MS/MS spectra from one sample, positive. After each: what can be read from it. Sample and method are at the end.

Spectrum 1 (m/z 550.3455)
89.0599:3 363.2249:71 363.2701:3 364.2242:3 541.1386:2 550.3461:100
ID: Best ion formula, uncertain: C27H49N3NaO7+. Eluted at 10.7 min. Energy setting: 30.

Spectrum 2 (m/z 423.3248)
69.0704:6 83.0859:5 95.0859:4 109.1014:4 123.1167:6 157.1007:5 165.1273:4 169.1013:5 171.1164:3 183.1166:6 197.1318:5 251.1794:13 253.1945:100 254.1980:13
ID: The ion is C29H43O2+. Eluted at 11.0 min. Energy setting: 30.

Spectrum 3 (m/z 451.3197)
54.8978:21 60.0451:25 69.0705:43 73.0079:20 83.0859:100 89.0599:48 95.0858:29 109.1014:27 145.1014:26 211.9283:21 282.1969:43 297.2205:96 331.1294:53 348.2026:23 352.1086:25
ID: Best ion formula, uncertain: C30H43O3+. Eluted at 11.1 min. Energy setting: 30.

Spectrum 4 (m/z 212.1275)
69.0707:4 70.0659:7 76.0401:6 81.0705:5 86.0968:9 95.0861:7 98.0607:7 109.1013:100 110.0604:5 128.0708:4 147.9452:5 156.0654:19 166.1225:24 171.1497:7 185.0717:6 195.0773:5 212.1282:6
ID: C11H18NO3+; most likely C11H17NO3 as [M+H]+. No structure assigned. Class: Carboxylic acids and derivatives. Eluted at 11.1 min. Energy setting: 30.
Peak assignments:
- m/z 212.1282 C11H18NO3+ precursor
- m/z 166.1225 C10H16NO+ (CH2O2 lost)
- m/z 156.0654 C7H10NO3+ (C4H8 lost)
- m/z 128.0708 C6H10NO2+ (C5H8O lost)
- m/z 110.0604 C6H8NO+
- m/z 109.1013 C8H13+
- m/z 98.0607 C5H8NO+
- m/z 95.0861 C7H11+
- m/z 86.0968 C5H12N+
- m/z 81.0705 C6H9+
- m/z 76.0401 C2H6NO2+
- m/z 70.0659 C4H8N+
- m/z 69.0707 C5H9+

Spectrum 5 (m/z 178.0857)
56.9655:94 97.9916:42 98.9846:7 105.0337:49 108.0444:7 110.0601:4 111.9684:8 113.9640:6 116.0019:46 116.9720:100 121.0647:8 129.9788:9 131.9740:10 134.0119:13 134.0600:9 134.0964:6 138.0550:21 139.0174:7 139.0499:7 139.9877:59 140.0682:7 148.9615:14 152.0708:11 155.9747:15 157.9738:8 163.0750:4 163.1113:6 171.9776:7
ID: Best ion formula, uncertain: C10H12NO2+. This ion alone may not settle the call. Much of the strong signal is not assigned to this ion. The spectrum may be mixed. Eluted at 11.2 min. Energy setting: 30.

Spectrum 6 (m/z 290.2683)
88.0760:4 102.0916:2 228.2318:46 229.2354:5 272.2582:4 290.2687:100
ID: C16H36NO3+; most likely C16H35NO3 as [M+H]+. No structure assigned. Eluted at 11.3 min. Energy setting: 30.
Ranked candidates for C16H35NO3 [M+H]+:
- N,N-bis(2-hydroxyethyl)dodecan-1-amine oxide, CCCCCCCCCCCC[N+]([O-])(CCO)CCO 23%
- 2-[decyl-[2-(2-hydroxyethoxy)ethyl]amino]ethanol, CCCCCCCCCCN(CCO)CCOCCO 21%
- 1-[bis(2-hydroxyethyl)amino]dodecan-2-ol, CCCCCCCCCCC(O)CN(CCO)CCO 5%
- something else 51%
Peak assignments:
- m/z 290.2687 C16H36NO3+ precursor
- m/z 272.2582 C16H34NO2+ (H2O lost)
- m/z 228.2318 C14H30NO+ (C2H6O2 lost)
- m/z 102.0916 C5H12NO+
- m/z 88.0760 C4H10NO+

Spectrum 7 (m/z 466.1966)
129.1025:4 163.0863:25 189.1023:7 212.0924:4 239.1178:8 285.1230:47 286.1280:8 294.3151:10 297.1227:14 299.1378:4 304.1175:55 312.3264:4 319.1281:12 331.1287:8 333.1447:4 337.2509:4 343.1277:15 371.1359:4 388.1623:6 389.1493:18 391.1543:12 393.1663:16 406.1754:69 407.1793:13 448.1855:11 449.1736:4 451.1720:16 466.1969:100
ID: C25H28N3O6+; most likely C25H27N3O6 as [M+H]+. No structure assigned. Eluted at 11.5 min. Energy setting: 30.

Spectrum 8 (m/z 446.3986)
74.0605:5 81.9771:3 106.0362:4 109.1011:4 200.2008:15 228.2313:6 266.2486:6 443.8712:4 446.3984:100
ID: Best ion formula, uncertain: C29H52NO2+. Eluted at 11.9 min. Energy setting: 30.
Peak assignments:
- m/z 446.3984 C29H52NO2+ precursor
- m/z 266.2486 C17H32NO+
- m/z 200.2008 C12H26NO+
- m/z 109.1011 C8H13+
- m/z 74.0605 C3H8NO+

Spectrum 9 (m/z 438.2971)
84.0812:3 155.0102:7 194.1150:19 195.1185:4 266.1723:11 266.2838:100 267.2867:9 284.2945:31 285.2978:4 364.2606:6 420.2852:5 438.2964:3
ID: Likely the lipid LPE O-16:1 (C21H44NO6P, [M+H]+). Eluted at 11.9 min. Energy setting: 30.
Peak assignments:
- m/z 438.2964 C21H45NO6P+ precursor
- m/z 284.2945 C18H38NO+
- m/z 266.2838 C18H36N+
- m/z 155.0102 C3H8O5P+

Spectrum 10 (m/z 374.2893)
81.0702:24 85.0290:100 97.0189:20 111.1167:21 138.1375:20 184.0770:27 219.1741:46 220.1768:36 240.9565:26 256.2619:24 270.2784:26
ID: Best ion formula, uncertain: C20H40NO5+. Eluted at 12.1 min. Energy setting: 30.

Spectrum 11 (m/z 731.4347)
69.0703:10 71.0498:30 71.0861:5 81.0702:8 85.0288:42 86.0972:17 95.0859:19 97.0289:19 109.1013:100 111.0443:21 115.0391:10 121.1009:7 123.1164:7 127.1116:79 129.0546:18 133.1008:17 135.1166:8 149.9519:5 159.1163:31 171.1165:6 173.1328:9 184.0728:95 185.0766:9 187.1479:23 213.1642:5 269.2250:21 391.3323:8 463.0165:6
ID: Small ions: 173.1328 C13H17+, 135.1166 C10H15+, 129.0546 C6H9O3+, 127.1116 C8H15O+, 121.1009 C9H13+, 115.0391 C5H7O3+, 111.0443 C6H7O2+, 109.1013 C8H13+, 97.0289 C5H5O2+, 95.0859 C7H11+, 85.0288 C4H5O2+, 81.0702 C6H9+, 69.0703 C5H9+. Eluted at 12.4 min. Energy setting: 30.

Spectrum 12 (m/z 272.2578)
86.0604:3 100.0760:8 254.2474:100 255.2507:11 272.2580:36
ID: C16H34NO2+; most likely C16H33NO2 as [M+H]+. No structure assigned. Eluted at 12.4 min. Energy setting: 30.
Ranked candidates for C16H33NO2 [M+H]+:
- CCCCCCCCCCCCN1CCOC(O)C1 (in silico) 11%
- something else 89%
Peak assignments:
- m/z 272.2580 C16H34NO2+ precursor
- m/z 254.2474 C16H32NO+ (H2O lost)
- m/z 100.0760 C5H10NO+

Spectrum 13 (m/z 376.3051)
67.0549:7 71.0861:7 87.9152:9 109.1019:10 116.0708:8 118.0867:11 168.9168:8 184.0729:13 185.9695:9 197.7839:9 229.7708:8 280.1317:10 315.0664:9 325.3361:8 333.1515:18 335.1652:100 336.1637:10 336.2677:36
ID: Small ions: 118.0867 C5H12NO2+, 116.0708 C5H10NO2+, 71.0861 C5H11+. Eluted at 12.6 min. Energy setting: 30.

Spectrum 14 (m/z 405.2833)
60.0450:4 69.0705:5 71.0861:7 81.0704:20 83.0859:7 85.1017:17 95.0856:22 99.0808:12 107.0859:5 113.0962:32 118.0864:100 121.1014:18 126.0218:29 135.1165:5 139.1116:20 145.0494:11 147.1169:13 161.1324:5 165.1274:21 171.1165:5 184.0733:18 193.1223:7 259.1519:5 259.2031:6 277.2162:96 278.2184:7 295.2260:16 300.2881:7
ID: Small ions: 165.1274 C11H17O+, 147.1169 C11H15+, 139.1116 C9H15O+, 121.1014 C9H13+, 118.0864 C5H12NO2+, 113.0962 C7H13O+, 107.0859 C8H11+, 99.0808 C6H11O+, 95.0856 C7H11+, 85.1017 C6H13+, 83.0859 C6H11+, 81.0704 C6H9+, 71.0861 C5H11+, 69.0705 C5H9+. Eluted at 12.6 min. Energy setting: 30.

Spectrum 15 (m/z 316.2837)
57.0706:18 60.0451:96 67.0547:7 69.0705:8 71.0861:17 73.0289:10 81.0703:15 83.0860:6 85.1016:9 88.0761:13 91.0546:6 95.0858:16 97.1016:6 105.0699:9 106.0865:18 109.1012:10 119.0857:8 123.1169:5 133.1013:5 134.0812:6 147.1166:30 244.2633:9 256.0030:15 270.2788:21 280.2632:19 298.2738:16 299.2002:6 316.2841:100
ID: C18H38NO3+; most likely C18H37NO3 as [M+H]+. No structure assigned. Eluted at 12.8 min. Energy setting: 30.
Peak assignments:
- m/z 316.2841 C18H38NO3+ precursor
- m/z 298.2738 C18H36NO2+ (H2O lost)
- m/z 280.2632 C18H34NO+ (2 H2O lost)
- m/z 270.2788 C17H36NO+ (CH2O2 lost)
- m/z 244.2633 C15H34NO+ (C3H4O2 lost)
- m/z 147.1166 C11H15+
- m/z 134.0812 C5H12NO3+
- m/z 133.1013 C10H13+
- m/z 123.1169 C9H15+
- m/z 119.0857 C9H11+
- m/z 109.1012 C8H13+
- m/z 106.0865 C4H12NO2+
- m/z 105.0699 C8H9+
- m/z 97.1016 C7H13+
- m/z 95.0858 C7H11+
- m/z 91.0546 C7H7+
- m/z 88.0761 C4H10NO+
- m/z 85.1016 C6H13+
- m/z 83.0860 C6H11+
- m/z 81.0703 C6H9+
- m/z 73.0289 C3H5O2+
- m/z 71.0861 C5H11+
- m/z 69.0705 C5H9+
- m/z 67.0547 C5H7+
- m/z 60.0451 C2H6NO+
- m/z 57.0706 C4H9+

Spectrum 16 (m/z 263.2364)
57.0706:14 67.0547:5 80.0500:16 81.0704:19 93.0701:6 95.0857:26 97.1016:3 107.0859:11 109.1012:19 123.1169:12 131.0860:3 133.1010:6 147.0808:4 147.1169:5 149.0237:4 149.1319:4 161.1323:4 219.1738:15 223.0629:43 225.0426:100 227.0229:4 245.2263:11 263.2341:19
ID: The ion is C18H31O+. Eluted at 12.8 min. Energy setting: 30.

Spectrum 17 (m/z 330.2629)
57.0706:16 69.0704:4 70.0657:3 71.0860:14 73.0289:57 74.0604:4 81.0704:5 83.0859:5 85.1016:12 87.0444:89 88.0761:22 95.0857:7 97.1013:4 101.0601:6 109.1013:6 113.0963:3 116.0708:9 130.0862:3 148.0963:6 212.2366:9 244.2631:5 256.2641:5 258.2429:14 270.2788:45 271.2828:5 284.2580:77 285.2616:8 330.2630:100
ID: C18H36NO4+; most likely C18H35NO4 as [M+H]+. No structure assigned. Eluted at 12.8 min. Energy setting: 30.
Peak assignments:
- m/z 330.2630 C18H36NO4+ precursor
- m/z 284.2580 C17H34NO2+ (CH2O2 lost)
- m/z 258.2429 C15H32NO2+ (C3H4O2 lost)
- m/z 256.2641 C16H34NO+ (C2H2O3 lost)
- m/z 244.2631 C15H34NO+ (C3H2O3 lost)
- m/z 148.0963 C6H14NO3+
- m/z 116.0708 C5H10NO2+
- m/z 109.1013 C8H13+
- m/z 101.0601 C5H9O2+
- m/z 97.1013 C7H13+
- m/z 95.0857 C7H11+
- m/z 88.0761 C4H10NO+
- m/z 87.0444 C4H7O2+
- m/z 85.1016 C6H13+
- m/z 83.0859 C6H11+
- m/z 81.0704 C6H9+
- m/z 74.0604 C3H8NO+
- m/z 73.0289 C3H5O2+
- m/z 71.0860 C5H11+
- m/z 69.0704 C5H9+
- m/z 57.0706 C4H9+

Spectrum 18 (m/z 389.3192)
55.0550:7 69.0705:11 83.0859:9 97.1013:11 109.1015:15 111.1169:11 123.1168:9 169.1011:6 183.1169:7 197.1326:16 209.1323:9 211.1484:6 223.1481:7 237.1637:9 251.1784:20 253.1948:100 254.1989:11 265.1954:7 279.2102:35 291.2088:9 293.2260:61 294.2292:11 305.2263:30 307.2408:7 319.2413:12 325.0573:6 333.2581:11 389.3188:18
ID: Best ion formula, uncertain: C29H41+. This ion alone may not settle the call. Eluted at 12.8 min. Energy setting: 30.
Peak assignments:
- m/z 389.3188 C29H41+ precursor
- m/z 333.2581 C25H33+ (C4H8 lost)
- m/z 305.2263 C23H29+ (C6H12 lost)
- m/z 293.2260 C22H29+ (C7H12 lost)
- m/z 265.1954 C20H25+
- m/z 253.1948 C19H25+
- m/z 237.1637 C18H21+
- m/z 223.1481 C17H19+
- m/z 211.1484 C16H19+
- m/z 209.1323 C16H17+
- m/z 197.1326 C15H17+
- m/z 183.1169 C14H15+
- m/z 169.1011 C13H13+
- m/z 123.1168 C9H15+
- m/z 111.1169 C8H15+
- m/z 109.1015 C8H13+
- m/z 97.1013 C7H13+
- m/z 83.0859 C6H11+
- m/z 69.0705 C5H9+
- m/z 55.0550 C4H7+

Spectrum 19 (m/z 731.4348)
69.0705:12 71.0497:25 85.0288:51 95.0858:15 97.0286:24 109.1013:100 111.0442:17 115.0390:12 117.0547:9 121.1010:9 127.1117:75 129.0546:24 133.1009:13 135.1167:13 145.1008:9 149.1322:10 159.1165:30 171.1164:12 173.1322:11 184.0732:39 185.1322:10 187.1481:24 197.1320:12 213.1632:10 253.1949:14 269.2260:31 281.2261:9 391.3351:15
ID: Small ions: 135.1167 C10H15+, 133.1009 C10H13+, 129.0546 C6H9O3+, 127.1117 C8H15O+, 121.1010 C9H13+, 117.0547 C5H9O3+, 115.0390 C5H7O3+, 111.0442 C6H7O2+, 109.1013 C8H13+, 97.0286 C5H5O2+, 95.0858 C7H11+, 85.0288 C4H5O2+, 71.0497 C4H7O+, 69.0705 C5H9+. Eluted at 12.8 min. Energy setting: 30.

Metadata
Species: Mus musculus
Mass spectrometer: Thermo Q Exactive Orbitrap
Material: kidney
Strain: C57BL/6
Time: day 21 after surgery
Method: positive mode
Treatment: unilateral ischemia-reperfusion (UIR)
Sample: chromatography: Reversed phase; ACQUITY UPLC® HSS T3 column
Project: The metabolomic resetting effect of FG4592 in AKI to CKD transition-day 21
